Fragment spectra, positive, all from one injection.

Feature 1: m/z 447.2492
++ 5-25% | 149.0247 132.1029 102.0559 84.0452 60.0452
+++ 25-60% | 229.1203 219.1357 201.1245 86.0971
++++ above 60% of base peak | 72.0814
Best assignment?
C19H35N4O8+; most likely C19H34N4O8 as [M+H]+. No structure assigned. A better scan would help confirm this. (p = 0.74). RT 3.7 min.
Peak formulas, by exact mass: 219.1357: C9H19N2O4+; 201.1245: C9H17N2O3+; 149.0247: C8H5O3+; 132.1029: C6H14NO2+; 102.0559: C4H8NO2+; 86.0971: C5H12N+; 84.0452: C4H6NO+; 72.0814: C4H10N+; 60.0452: C2H6NO+

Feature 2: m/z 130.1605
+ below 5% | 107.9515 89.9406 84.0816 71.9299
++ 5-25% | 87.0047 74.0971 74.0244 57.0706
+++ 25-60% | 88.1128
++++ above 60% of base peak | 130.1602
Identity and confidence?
Composition C8H20N+; not identified further. Class: Organonitrogen compounds. A better scan would help confirm this. (p = 0.93). RT 3.7 min.
Peak formulas, by exact mass: 130.1602: C8H20N+ (precursor); 88.1128: C5H14N+ (C3H6 lost); 74.0971: C4H12N+ (C4H8 lost); 57.0706: C4H9+ (C4H11N lost)

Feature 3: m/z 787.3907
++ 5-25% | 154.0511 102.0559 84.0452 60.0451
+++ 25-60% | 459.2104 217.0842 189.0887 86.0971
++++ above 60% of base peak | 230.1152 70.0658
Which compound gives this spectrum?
C33H55N8O14+; most likely C33H54N8O14 as [M+H]+. No structure assigned. Class: Carboxylic acids and derivatives. A better scan would help confirm this. (p = 0.84). RT 3.7 min.
Peak formulas, by exact mass: 154.0511: C7H8NO3+; 102.0559: C4H8NO2+; 86.0971: C5H12N+; 84.0452: C4H6NO+; 70.0658: C4H8N+; 60.0451: C2H6NO+

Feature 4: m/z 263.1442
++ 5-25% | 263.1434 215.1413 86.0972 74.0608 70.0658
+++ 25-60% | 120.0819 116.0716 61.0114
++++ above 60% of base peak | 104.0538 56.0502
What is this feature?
C11H23N2O3S+; most likely C11H22N2O3S as [M+H]+. No structure assigned. Class: Carboxylic acids and derivatives. A better scan would help confirm this. (p = 0.91). RT 3.7 min.
Peak formulas, by exact mass: 263.1434: C11H23N2O3S+ (precursor); 215.1413: C10H19N2O3+ (CH4S lost); 120.0819: C8H10N+; 116.0716: C5H10NO2+; 104.0538: C4H10NS+; 86.0972: C5H12N+; 74.0608: C3H8NO+; 70.0658: C4H8N+; 61.0114: C2H5S+; 56.0502: C3H6N+
Candidates for C11H22N2O3S [M+H]+, with the chance of each: methionylisoleucine, CCC(C)C(NC(=O)C(N)CCSC)C(=O)O 0.30; Met-Leu, CSCCC(N)C(=O)NC(CC(C)C)C(=O)O 0.16; none of these 0.54

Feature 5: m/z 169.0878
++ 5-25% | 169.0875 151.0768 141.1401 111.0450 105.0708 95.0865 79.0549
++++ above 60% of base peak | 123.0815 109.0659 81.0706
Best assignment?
C9H13O3+; most likely C9H12O3 as [M+H]+. No structure assigned. (p = 0.78). RT 3.7 min.
Peak formulas, by exact mass: 169.0875: C9H13O3+ (precursor); 151.0768: C9H11O2+ (H2O lost); 123.0815: C8H11O+ (CH2O2 lost); 111.0450: C6H7O2+ (C3H6O lost); 109.0659: C7H9O+ (C2H4O2 lost); 105.0708: C8H9+ (CH2O2 + H2O lost); 95.0865: C7H11+ (C2H2O3 lost); 81.0706: C6H9+ (C3H4O3 lost); 79.0549: C6H7+ (C3H6O3 lost)

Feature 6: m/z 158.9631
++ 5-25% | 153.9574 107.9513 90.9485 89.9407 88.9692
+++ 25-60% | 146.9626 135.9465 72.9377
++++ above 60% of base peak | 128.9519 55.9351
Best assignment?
Likely inorganic or metal-containing ion. (p = 0.80). RT 3.7 min.

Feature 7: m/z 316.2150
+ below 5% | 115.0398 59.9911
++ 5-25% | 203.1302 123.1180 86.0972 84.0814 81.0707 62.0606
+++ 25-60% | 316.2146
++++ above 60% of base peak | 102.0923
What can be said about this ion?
Ion formula probably C16H30NO5+. A better scan would help confirm this. (p = 0.84). RT 3.7 min.
Peak formulas, by exact mass: 316.2146: C16H30NO5+ (precursor); 123.1180: C9H15+; 115.0398: C5H7O3+; 102.0923: C5H12NO+; 86.0972: C5H12N+; 84.0814: C5H10N+; 81.0707: C6H9+; 62.0606: C2H8NO+

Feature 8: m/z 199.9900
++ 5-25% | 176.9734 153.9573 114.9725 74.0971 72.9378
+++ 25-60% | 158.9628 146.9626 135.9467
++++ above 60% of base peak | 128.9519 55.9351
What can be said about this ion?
Likely inorganic or metal-containing ion. (p = 0.80). RT 3.7 min.

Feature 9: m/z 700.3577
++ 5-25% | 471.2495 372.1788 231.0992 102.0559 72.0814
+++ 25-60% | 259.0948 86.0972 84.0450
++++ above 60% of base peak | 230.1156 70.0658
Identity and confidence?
C30H50N7O12+; most likely C30H49N7O12 as [M+H]+. No structure assigned. Class: Carboxylic acids and derivatives. A better scan would help confirm this. (p = 0.83). RT 3.7 min.
Peak formulas, by exact mass: 102.0559: C4H8NO2+; 86.0972: C5H12N+; 84.0450: C4H6NO+; 72.0814: C4H10N+; 70.0658: C4H8N+
Candidates for C30H49N7O12 [M+H]+, with the chance of each: CCC(C)C(NC(=O)C(CCC(=O)O)NC(=O)C(N)CCC(=O)O)C(=O)NC(C(=O)N1CCCC1C(=O)NC(CC(N)=O)C(=O)O)C(C)C 0.43; none of these 0.57

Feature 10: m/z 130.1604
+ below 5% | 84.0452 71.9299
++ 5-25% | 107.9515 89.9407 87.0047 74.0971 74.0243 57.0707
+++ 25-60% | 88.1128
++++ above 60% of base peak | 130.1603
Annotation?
Ion formula probably C8H20N+. A better scan would help confirm this. (p = 0.87). RT 3.7 min.
Peak formulas, by exact mass: 130.1603: C8H20N+ (precursor); 88.1128: C5H14N+ (C3H6 lost); 74.0971: C4H12N+ (C4H8 lost); 57.0707: C4H9+ (C4H11N lost)

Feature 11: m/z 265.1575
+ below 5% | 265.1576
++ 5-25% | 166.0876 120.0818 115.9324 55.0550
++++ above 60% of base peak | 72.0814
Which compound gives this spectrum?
Ion formula probably C11H25N2O3S+. (p = 0.57). RT 3.8 min.
Peak formulas, by exact mass: 265.1576: C11H25N2O3S+ (precursor); 120.0818: C8H10N+; 72.0814: C4H10N+; 55.0550: C4H7+

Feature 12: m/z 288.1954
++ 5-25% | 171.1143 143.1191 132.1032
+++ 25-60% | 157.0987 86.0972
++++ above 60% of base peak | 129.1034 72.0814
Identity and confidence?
C13H26N3O4+; most likely C13H25N3O4 as [M+H]+. No structure assigned. A better scan would help confirm this. (p = 0.77). RT 3.8 min.
Peak formulas, by exact mass: 171.1143: C8H15N2O2+; 157.0987: C7H13N2O2+; 143.1191: C7H15N2O+; 132.1032: C6H14NO2+; 129.1034: C6H13N2O+; 86.0972: C5H12N+; 72.0814: C4H10N+
Candidates for C13H25N3O4 [M+H]+, with the chance of each: Val-Gly-Ile, CCC(C)C(NC(=O)CNC(=O)C(N)C(C)C)C(=O)O 0.10; Val-Gly-Leu, CC(C)CC(NC(=O)CNC(=O)C(N)C(C)C)C(=O)O 0.08; none of these 0.82

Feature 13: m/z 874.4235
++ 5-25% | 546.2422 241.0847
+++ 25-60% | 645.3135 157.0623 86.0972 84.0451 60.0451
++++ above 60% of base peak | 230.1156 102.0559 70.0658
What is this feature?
C36H60N9O16+; most likely C36H59N9O16 as [M+H]+. No structure assigned. A better scan would help confirm this. (p = 0.81). RT 3.8 min.
Peak formulas, by exact mass: 157.0623: C6H9N2O3+; 102.0559: C4H8NO2+; 86.0972: C5H12N+; 84.0451: C4H6NO+; 70.0658: C4H8N+; 60.0451: C2H6NO+

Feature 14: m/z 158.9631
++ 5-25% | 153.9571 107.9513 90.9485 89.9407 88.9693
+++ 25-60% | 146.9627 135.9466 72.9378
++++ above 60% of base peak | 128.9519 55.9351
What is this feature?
Likely inorganic or metal-containing ion. (p = 0.80). RT 3.8 min.

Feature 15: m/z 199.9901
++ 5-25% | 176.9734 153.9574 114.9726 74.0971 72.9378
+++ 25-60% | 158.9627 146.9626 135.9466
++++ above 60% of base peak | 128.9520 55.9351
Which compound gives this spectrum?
Likely inorganic or metal-containing ion. (p = 0.80). RT 3.8 min.

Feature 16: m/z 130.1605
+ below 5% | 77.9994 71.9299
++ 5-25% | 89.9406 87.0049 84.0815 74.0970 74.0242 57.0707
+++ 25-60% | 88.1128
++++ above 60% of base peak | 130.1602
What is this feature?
Composition C8H20N+; not identified further. Class: Organonitrogen compounds. A better scan would help confirm this. (p = 0.93). RT 3.8 min.
Peak formulas, by exact mass: 130.1602: C8H20N+ (precursor); 88.1128: C5H14N+ (C3H6 lost); 74.0970: C4H12N+ (C4H8 lost); 57.0707: C4H9+ (C4H11N lost)

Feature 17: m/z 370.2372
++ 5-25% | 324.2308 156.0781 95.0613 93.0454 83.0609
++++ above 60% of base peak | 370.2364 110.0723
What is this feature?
Ion formula probably C18H32N3O5+. A better scan would help confirm this. (p = 0.77). RT 3.8 min.
Peak formulas, by exact mass: 370.2364: C18H32N3O5+ (precursor); 324.2308: C17H30N3O3+ (CH2O2 lost); 156.0781: C6H10N3O2+; 110.0723: C5H8N3+; 95.0613: C5H7N2+; 93.0454: C5H5N2+; 83.0609: C4H7N2+

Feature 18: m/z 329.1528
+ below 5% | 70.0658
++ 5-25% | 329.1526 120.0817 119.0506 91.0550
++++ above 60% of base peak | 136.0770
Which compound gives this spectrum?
Ion formula probably C15H25N2O4S+. (p = 0.67). RT 3.8 min.
Peak formulas, by exact mass: 329.1526: C15H25N2O4S+ (precursor); 136.0770: C8H10NO+; 120.0817: C8H10N+; 119.0506: C8H7O+; 91.0550: C7H7+; 70.0658: C4H8N+

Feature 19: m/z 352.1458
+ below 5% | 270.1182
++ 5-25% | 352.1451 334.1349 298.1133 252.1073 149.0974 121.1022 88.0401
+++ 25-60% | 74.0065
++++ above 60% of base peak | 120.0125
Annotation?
Ion formula probably C14H26NO7S+. A better scan would help confirm this. (p = 0.60). RT 3.8 min.
Peak formulas, by exact mass: 352.1451: C14H26NO7S+ (precursor); 334.1349: C14H24NO6S+ (H2O lost); 298.1133: C14H20NO4S+ (3 H2O lost); 270.1182: C13H20NO3S+ (CH6O4 lost); 149.0974: C10H13O+; 121.1022: C9H13+; 120.0125: C3H6NO2S+; 88.0401: C3H6NO2+; 74.0065: C2H4NS+

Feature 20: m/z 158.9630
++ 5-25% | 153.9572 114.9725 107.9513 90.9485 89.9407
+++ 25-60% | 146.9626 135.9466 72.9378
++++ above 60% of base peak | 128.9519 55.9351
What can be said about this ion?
Likely inorganic or metal-containing ion. (p = 0.80). RT 3.9 min.

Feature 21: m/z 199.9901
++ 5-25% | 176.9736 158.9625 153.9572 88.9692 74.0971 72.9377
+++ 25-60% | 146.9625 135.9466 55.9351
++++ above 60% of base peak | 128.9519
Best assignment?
Likely inorganic or metal-containing ion. (p = 0.80). RT 3.9 min.

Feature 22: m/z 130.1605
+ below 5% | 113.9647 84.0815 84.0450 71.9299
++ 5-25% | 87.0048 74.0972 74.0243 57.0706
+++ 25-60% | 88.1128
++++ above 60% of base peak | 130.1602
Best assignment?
Ion formula probably C8H20N+. A better scan would help confirm this. (p = 0.86). RT 3.9 min.
Peak formulas, by exact mass: 130.1602: C8H20N+ (precursor); 88.1128: C5H14N+ (C3H6 lost); 74.0972: C4H12N+ (C4H8 lost); 57.0706: C4H9+ (C4H11N lost)

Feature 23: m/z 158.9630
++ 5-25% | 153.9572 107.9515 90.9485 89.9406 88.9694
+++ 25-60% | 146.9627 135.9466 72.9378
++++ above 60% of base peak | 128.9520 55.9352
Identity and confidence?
Likely inorganic or metal-containing ion. (p = 0.80). RT 3.9 min.

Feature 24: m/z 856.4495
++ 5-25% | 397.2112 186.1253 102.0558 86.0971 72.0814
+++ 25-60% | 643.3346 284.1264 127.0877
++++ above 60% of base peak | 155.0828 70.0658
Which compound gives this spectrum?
C37H62N9O14+; most likely C37H61N9O14 as [M+H]+. No structure assigned. A better scan would help confirm this. (p = 0.86). RT 3.9 min.
Peak formulas, by exact mass: 155.0828: C7H11N2O2+; 127.0877: C6H11N2O+; 102.0558: C4H8NO2+; 86.0971: C5H12N+; 72.0814: C4H10N+; 70.0658: C4H8N+

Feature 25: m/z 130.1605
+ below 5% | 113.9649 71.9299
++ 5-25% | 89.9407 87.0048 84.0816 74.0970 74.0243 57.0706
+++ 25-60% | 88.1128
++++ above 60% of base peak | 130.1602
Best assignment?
Composition C8H20N+; not identified further. Class: Organonitrogen compounds. A better scan would help confirm this. (p = 0.91). RT 3.9 min.
Peak formulas, by exact mass: 130.1602: C8H20N+ (precursor); 88.1128: C5H14N+ (C3H6 lost); 74.0970: C4H12N+ (C4H8 lost); 57.0706: C4H9+ (C4H11N lost)

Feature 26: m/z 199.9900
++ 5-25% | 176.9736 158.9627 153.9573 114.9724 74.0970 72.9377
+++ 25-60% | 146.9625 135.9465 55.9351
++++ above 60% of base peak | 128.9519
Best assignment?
Likely inorganic or metal-containing ion. (p = 0.80). RT 3.9 min.

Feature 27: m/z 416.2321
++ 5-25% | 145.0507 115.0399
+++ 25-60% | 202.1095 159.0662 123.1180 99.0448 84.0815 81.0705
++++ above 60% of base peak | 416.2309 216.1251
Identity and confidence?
C20H34NO8+; most likely C20H33NO8 as [M+H]+. No structure assigned. A better scan would help confirm this. (p = 0.87). RT 3.9 min.
Peak formulas, by exact mass: 416.2309: C20H34NO8+ (precursor); 216.1251: C10H18NO4+; 202.1095: C9H16NO4+; 159.0662: C7H11O4+; 145.0507: C6H9O4+; 123.1180: C9H15+; 115.0399: C5H7O3+; 99.0448: C5H7O2+; 84.0815: C5H10N+; 81.0705: C6H9+

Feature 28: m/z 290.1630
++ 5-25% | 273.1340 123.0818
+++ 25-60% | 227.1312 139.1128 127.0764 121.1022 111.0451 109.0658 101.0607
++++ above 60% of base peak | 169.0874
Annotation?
Ion formula probably C13H24NO6+. A better scan would help confirm this. (p = 0.65). RT 3.9 min.
Peak formulas, by exact mass: 273.1340: C13H21O6+ (NH3 lost); 169.0874: C9H13O3+; 139.1128: C9H15O+; 127.0764: C7H11O2+; 123.0818: C8H11O+; 121.1022: C9H13+; 111.0451: C6H7O2+; 109.0658: C7H9O+; 101.0607: C5H9O2+

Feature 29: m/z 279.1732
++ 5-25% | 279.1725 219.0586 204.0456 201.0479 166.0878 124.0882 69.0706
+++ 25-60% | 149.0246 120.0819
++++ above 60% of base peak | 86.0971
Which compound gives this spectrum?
Tentatively H-Ile-Phe, CCC(C)C(N)C(=O)NC(Cc1ccccc1)C(=O)O or a related isomer (C15H22N2O3, [M+H]+). A better scan would help confirm this. (p = 0.53). RT 4.0 min.
Peak formulas, by exact mass: 279.1725: C15H23N2O3+ (precursor); 166.0878: C9H12NO2+; 149.0246: C8H5O3+; 120.0819: C8H10N+; 86.0971: C5H12N+; 69.0706: C5H9+
Candidates for C15H22N2O3 [M+H]+, with the chance of each: H-Ile-Phe, CCC(C)C(N)C(=O)NC(Cc1ccccc1)C(=O)O 0.19; H-Leu-Phe-OH, CC(C)CC(N)C(=O)NC(Cc1ccccc1)C(=O)O 0.12; none of these 0.69

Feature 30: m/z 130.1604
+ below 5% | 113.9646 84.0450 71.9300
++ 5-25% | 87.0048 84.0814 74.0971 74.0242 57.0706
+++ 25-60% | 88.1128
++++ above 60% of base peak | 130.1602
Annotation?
Ion formula probably C8H20N+. A better scan would help confirm this. (p = 0.85). RT 4.0 min.
Peak formulas, by exact mass: 130.1602: C8H20N+ (precursor); 88.1128: C5H14N+ (C3H6 lost); 74.0971: C4H12N+ (C4H8 lost); 57.0706: C4H9+ (C4H11N lost)

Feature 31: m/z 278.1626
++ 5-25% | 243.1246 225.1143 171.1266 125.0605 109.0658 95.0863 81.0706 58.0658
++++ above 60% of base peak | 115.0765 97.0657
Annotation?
C12H24NO6+; most likely C12H20O6 as [M+NH4]+. No structure assigned. A better scan would help confirm this. (p = 0.75). RT 4.0 min.
Peak formulas, by exact mass: 243.1246: C12H19O5+ (H2O + NH3 lost); 225.1143: C12H17O4+ (2 H2O + NH3 lost); 125.0605: C7H9O2+; 115.0765: C6H11O2+; 109.0658: C7H9O+; 97.0657: C6H9O+; 95.0863: C7H11+; 81.0706: C6H9+

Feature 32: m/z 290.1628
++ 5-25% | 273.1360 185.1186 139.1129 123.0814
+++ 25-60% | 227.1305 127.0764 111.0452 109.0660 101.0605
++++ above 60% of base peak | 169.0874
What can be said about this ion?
Ion formula probably C13H24NO6+. A better scan would help confirm this. (p = 0.68). RT 4.0 min.
Peak formulas, by exact mass: 273.1360: C13H21O6+ (NH3 lost); 227.1305: C12H19O4+ (CH5NO2 lost); 185.1186: C10H17O3+; 169.0874: C9H13O3+; 139.1129: C9H15O+; 127.0764: C7H11O2+; 123.0814: C8H11O+; 111.0452: C6H7O2+; 109.0660: C7H9O+; 101.0605: C5H9O2+

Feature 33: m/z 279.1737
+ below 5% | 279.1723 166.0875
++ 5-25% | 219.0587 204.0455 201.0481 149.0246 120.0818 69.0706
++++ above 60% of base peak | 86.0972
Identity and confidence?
Tentatively H-Ile-Phe, CCC(C)C(N)C(=O)NC(Cc1ccccc1)C(=O)O or a related isomer (C15H22N2O3, [M+H]+). A better scan would help confirm this. (p = 0.55). RT 4.0 min.
Peak formulas, by exact mass: 279.1723: C15H23N2O3+ (precursor); 166.0875: C9H12NO2+; 149.0246: C8H5O3+; 120.0818: C8H10N+; 86.0972: C5H12N+; 69.0706: C5H9+
Candidates for C15H22N2O3 [M+H]+, with the chance of each: H-Ile-Phe, CCC(C)C(N)C(=O)NC(Cc1ccccc1)C(=O)O 0.22; H-Leu-Phe-OH, CC(C)CC(N)C(=O)NC(Cc1ccccc1)C(=O)O 0.14; none of these 0.64

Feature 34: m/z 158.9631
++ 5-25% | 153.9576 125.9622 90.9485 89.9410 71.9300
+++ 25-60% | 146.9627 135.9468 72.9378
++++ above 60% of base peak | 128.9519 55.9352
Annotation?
Likely inorganic or metal-containing ion. (p = 0.80). RT 4.0 min.

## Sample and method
Species: Mus musculus
Instrument: Q Exactive
Study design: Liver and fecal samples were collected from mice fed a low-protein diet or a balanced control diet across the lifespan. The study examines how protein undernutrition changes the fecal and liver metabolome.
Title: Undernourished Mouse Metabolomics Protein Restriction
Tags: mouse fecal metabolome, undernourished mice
